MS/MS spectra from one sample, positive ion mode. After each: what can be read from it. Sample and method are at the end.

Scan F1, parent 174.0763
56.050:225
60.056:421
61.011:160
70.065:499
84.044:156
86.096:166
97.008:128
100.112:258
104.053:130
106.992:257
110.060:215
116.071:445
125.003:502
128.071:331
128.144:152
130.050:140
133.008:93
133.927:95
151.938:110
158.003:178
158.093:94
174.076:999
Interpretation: Tentative composition C7H12NO4+. Possibly formed in the source. Eluted at 1.5 min.

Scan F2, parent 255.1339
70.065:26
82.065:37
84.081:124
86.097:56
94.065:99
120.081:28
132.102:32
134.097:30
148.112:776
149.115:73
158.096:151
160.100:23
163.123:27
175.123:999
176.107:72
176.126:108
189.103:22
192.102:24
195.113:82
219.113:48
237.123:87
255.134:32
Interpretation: Tentatively pyrraline, NC(CCCCn1c(C=O)ccc1CO)C(=O)O (C12H18N2O4, [M+H]+). Class: Carboxylic acids and derivatives. Eluted at 0.8 min.
Peak formulas, by exact mass: 255.134 precursor | 237.123 C12H17N2O3+ loss of H2O | 219.113 C12H15N2O2+ loss of 2 H2O | 195.113 C10H15N2O2+ loss of C2H4O2 | 176.107 C11H14NO+ loss of CH5NO3 | 175.123 C11H15N2+ loss of CH4O4 | 158.096 C11H12N+ loss of CH7NO4 | 148.112 C10H14N+ loss of C2H5NO4 | 94.065 C6H8N+ loss of C6H11NO4 | 86.097 C5H12N+ loss of C7H7NO4 | 84.081 C5H10N+ loss of C7H9NO4
Chance of each structure for C12H18N2O4 [M+H]+: pyrraline, NC(CCCCn1c(C=O)ccc1CO)C(=O)O, p=0.69 | NC(CCCCc1cc(CO)[nH]c1C=O)C(=O)O, p=0.04 | something else, p=0.27

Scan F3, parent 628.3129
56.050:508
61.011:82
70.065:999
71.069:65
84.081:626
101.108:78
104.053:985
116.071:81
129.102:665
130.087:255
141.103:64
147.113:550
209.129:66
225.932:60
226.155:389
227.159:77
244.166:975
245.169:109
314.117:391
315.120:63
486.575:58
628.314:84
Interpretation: Likely formula C27H45N7O8S ([M+H]+, ion C27H46N7O8S+). Class: Polypeptides. Eluted at 1.3 min.
Peak formulas, by exact mass: 628.314 precursor | 314.117 C13H20N3O4S+ | 244.166 C11H22N3O3+ | 226.155 C11H20N3O2+ | 209.129 C11H17N2O2+ | 147.113 C6H15N2O2+ | 141.103 C7H13N2O+ | 130.087 C6H12NO2+ | 129.102 C6H13N2O+ | 116.071 C5H10NO2+ | 104.053 C4H10NS+ | 101.108 C5H13N2+ | 84.081 C5H10N+ | 70.065 C4H8N+ | 61.011 C2H5S+ | 56.050 C3H6N+
Chance of each structure for C27H45N7O8S [M+H]+: CSCCC(NC(=O)C(C)NC(=O)C1CCC(=O)N1)C(=O)NC(C)C(=O)N1CCCC1C(=O)NC(CCCCN)C(=O)O (in silico), p=0.14 | something else, p=0.86

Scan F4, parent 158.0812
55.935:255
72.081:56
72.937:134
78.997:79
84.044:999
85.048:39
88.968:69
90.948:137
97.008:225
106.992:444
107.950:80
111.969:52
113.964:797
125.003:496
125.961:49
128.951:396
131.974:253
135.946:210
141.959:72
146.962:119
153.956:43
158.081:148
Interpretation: Likely formula C7H11NO3 ([M+H]+, ion C7H12NO3+). Some main peaks are unassigned, so the spectrum may be mixed. Eluted at 1.1 min.

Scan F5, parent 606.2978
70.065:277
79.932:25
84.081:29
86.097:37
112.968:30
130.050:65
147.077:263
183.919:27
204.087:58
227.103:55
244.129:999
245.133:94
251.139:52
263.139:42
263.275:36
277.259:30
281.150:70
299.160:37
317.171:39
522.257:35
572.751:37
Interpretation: Likely formula C25H43N5O12 ([M+H]+, ion C25H44N5O12+). Eluted at 0.9 min.
Peak formulas, by exact mass: 281.150 C14H21N2O4+ | 263.139 C14H19N2O3+ | 251.139 C13H19N2O3+ | 244.129 C10H18N3O4+ | 227.103 C10H15N2O4+ | 204.087 C8H14NO5+ | 147.077 C5H11N2O3+ | 130.050 C5H8NO3+ | 70.065 C4H8N+

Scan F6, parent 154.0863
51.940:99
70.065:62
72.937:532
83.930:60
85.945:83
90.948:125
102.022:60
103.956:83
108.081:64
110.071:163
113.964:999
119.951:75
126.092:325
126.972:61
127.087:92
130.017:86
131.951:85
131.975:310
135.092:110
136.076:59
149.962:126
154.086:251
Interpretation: Tentative composition C8H12NO2+. The call may need more than this one scan. Some main peaks are unassigned, so the spectrum may be mixed. Eluted at 1.3 min.

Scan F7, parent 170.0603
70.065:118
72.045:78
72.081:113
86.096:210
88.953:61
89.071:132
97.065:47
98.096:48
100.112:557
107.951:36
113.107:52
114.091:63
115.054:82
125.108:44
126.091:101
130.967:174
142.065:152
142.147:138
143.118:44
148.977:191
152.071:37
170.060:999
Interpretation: Composition C11H8NO+; not identified further. Possibly formed in the source. Some main peaks are unassigned, so the spectrum may be mixed. Eluted at 1.1 min.

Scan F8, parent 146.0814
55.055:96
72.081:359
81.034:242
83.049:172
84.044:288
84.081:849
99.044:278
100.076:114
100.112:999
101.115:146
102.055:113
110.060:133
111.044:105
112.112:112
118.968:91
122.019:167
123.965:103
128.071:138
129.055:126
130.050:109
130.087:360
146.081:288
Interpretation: Likely formula C6H11NO3 ([M+H]+, ion C6H12NO3+). Eluted at 1.5 min.
Peak formulas, by exact mass: 146.081 precursor | 130.050 C5H8NO3+ loss of CH4 | 129.055 C6H9O3+ loss of NH3 | 128.071 C6H10NO2+ loss of H2O | 111.044 C6H7O2+ loss of H2O + NH3 | 110.060 C6H8NO+ loss of 2 H2O | 102.055 C4H8NO2+ loss of C2H4O | 100.076 C5H10NO+ loss of CH2O2 | 99.044 C5H7O2+ loss of CH5NO | 84.081 C5H10N+ loss of CH2O3 | 84.044 C4H6NO+ loss of C2H6O2 | 83.049 C5H7O+ loss of CH5NO2 | 81.034 C5H5O+ loss of CH7NO2 | 72.081 C4H10N+ loss of C2H2O3 | 55.055 C4H7+ loss of C2H5NO3

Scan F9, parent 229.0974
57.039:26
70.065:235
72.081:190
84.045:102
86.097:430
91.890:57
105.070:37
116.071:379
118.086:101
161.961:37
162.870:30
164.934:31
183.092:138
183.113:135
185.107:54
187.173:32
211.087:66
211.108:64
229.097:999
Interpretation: Composition C13H13N2O2+; not identified further. Eluted at 1.6 min.

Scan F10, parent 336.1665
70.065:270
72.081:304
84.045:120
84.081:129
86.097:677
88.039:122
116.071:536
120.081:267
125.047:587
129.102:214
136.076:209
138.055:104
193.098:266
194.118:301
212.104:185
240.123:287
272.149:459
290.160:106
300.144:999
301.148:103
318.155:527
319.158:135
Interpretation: Likely formula C14H25NO8 ([M+H]+, ion C14H26NO8+). Eluted at 1.1 min.
Peak formulas, by exact mass: 318.155 C14H24NO7+ loss of H2O | 300.144 C14H22NO6+ loss of 2 H2O | 290.160 C13H24NO6+ loss of CH2O2 | 272.149 C13H22NO5+ loss of CH2O2 + H2O | 240.123 C12H18NO4+ loss of C2H8O4 | 212.104 C11H16O4+• | 194.118 C11H16NO2+ loss of C3H10O6 | 138.055 C7H8NO2+ loss of C7H18O6 | 136.076 C8H10NO+ | 125.047 C6H7NO2+• | 120.081 C8H10N+ | 116.071 C5H10NO2+ | 88.039 C3H6NO2+ | 86.097 C5H12N+ | 84.081 C5H10N+ | 84.045 C4H6NO+ | 72.081 C4H10N+ | 70.065 C4H8N+

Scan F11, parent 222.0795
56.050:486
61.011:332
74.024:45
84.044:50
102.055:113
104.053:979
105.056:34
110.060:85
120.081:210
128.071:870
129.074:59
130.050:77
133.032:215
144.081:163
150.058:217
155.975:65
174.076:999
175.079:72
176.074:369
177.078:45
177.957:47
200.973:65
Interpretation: [M+H]+ of C8H15NO4S, probably N-lactoyl-Methionine, CSCCC(NC(=O)C(C)O)C(=O)O. Eluted at 1.4 min.
Peak formulas, by exact mass: 176.074 C7H14NO2S+ loss of CH2O2 | 174.076 C7H12NO4+ loss of CH4S | 150.058 C5H12NO2S+ loss of C3H4O2 | 133.032 C5H9O2S+ loss of C3H7NO2 | 130.050 C5H8NO3+ loss of C3H8OS | 128.071 C6H10NO2+ loss of C2H6O2S | 120.081 C8H10N+ loss of H6O4S | 110.060 C6H8NO+ loss of C2H8O3S | 104.053 C4H10NS+ loss of C4H6O4 | 102.055 C4H8NO2+ loss of C4H8O2S | 84.044 C4H6NO+ loss of C4H10O3S | 74.024 C2H4NO2+ loss of C6H12O2S | 61.011 C2H5S+ loss of C6H11NO4 | 56.050 C3H6N+ loss of C5H10O4S
Chance of each structure for C8H15NO4S [M+H]+: N-lactoyl-Methionine, CSCCC(NC(=O)C(C)O)C(=O)O, p=0.75 | something else, p=0.25

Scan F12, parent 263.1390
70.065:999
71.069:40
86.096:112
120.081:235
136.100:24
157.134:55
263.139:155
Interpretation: Likely Prolylyphenylalanine, O=C(O)C(Cc1ccccc1)NC(=O)C1CCCN1 or a close isomer (C14H18N2O3, [M+H]+). Class: Carboxylic acids and derivatives. Eluted at 1.4 min.
Peak formulas, by exact mass: 263.139 precursor | 120.081 C8H10N+ loss of C6H9NO3 | 86.096 C5H12N+ loss of C9H7NO3 | 70.065 C4H8N+ loss of C10H11NO3
Chance of each structure for C14H18N2O3 [M+H]+: Prolylyphenylalanine, O=C(O)C(Cc1ccccc1)NC(=O)C1CCCN1, p=0.76 | something else, p=0.24

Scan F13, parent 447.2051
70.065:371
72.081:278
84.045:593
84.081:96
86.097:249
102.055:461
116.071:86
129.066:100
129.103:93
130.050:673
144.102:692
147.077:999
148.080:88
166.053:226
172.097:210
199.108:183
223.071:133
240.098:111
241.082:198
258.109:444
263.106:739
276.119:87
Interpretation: Small ions: 172.097 C8H14NO3+, 147.077 C5H11N2O3+, 144.102 C7H14NO2+, 130.050 C5H8NO3+, 129.103 C6H13N2O+, 129.066 C5H9N2O2+, 116.071 C5H10NO2+, 102.055 C4H8NO2+, 86.097 C5H12N+, 84.081 C5H10N+, 84.045 C4H6NO+, 72.081 C4H10N+, 70.065 C4H8N+. Formula: undetermined. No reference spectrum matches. Eluted at 1.2 min.

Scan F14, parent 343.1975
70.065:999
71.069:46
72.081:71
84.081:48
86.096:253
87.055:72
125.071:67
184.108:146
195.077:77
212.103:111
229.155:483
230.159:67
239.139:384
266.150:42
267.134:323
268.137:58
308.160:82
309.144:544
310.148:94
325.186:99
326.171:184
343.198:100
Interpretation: [M+H]+ of C15H26N4O5; a weak lead is Asn-Pro-Ile, CCC(C)C(NC(=O)C1CCCN1C(=O)C(N)CC(N)=O)C(=O)O or something close to it. Eluted at 1.0 min.
Peak formulas, by exact mass: 343.198 precursor | 326.171 C15H24N3O5+ loss of NH3 | 325.186 C15H25N4O4+ loss of H2O | 308.160 C15H22N3O4+ loss of H2O + NH3 | 267.134 C13H19N2O4+ loss of C2H8N2O | 266.150 C13H20N3O3+ loss of C2H7NO2 | 239.139 C12H19N2O3+ loss of C3H8N2O2 | 229.155 C11H21N2O3+ loss of C4H6N2O2 | 212.103 C9H14N3O3+ loss of C6H13NO2 | 195.077 C9H11N2O3+ loss of C6H16N2O2 | 184.108 C8H14N3O2+ loss of C7H13NO3 | 125.071 C6H9N2O+ | 87.055 C3H7N2O+ | 86.096 C5H12N+ | 84.081 C5H10N+ | 72.081 C4H10N+ | 70.065 C4H8N+
Chance of each structure for C15H26N4O5 [M+H]+: Asn-Pro-Ile, CCC(C)C(NC(=O)C1CCCN1C(=O)C(N)CC(N)=O)C(=O)O, p=0.14 | Asn-Pro-Leu, CC(C)CC(NC(=O)C1CCCN1C(=O)C(N)CC(N)=O)C(=O)O, p=0.08 | something else, p=0.78

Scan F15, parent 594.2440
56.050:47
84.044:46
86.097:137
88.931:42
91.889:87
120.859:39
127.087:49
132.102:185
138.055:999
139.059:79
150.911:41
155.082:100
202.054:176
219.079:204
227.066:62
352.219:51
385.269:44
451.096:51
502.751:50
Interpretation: Tentative composition C23H40N5O11S+. Eluted at 1.6 min.
Peak formulas, by exact mass: 352.219 C13H30N5O6+ | 227.066 C9H11N2O5+ | 219.079 C8H15N2O3S+ | 202.054 C8H12NO3S+ | 155.082 C7H11N2O2+ | 138.055 C7H8NO2+ | 132.102 C6H14NO2+ | 127.087 C6H11N2O+ | 86.097 C5H12N+ | 84.044 C4H6NO+ | 56.050 C3H6N+

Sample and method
Organism: Lactobacillus gasseri
Mass spectrometer: Q Exactive
Preparation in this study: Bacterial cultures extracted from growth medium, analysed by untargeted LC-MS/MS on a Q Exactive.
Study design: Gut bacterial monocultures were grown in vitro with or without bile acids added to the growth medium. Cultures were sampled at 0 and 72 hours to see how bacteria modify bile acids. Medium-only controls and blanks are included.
Sample: material: bacterial culture; treatment: no bile acids (control); strain: G000014425 | Lactobacillus gasseri MV-22; time: 72 h
Study: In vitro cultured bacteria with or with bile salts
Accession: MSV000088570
